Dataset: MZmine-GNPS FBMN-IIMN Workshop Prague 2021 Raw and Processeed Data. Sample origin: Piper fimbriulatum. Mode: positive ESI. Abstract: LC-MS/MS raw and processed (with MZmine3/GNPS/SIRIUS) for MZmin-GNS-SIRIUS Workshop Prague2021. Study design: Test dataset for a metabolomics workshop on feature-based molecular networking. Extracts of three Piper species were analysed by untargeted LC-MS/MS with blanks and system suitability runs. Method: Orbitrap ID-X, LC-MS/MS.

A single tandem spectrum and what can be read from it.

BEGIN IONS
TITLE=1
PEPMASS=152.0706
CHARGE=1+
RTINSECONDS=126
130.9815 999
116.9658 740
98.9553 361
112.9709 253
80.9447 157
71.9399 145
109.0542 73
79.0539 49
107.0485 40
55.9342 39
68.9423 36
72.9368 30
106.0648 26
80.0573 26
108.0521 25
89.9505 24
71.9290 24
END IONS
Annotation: Best ion formula, uncertain: C8H10NO2+. Much of the strong signal is not assigned to this ion.
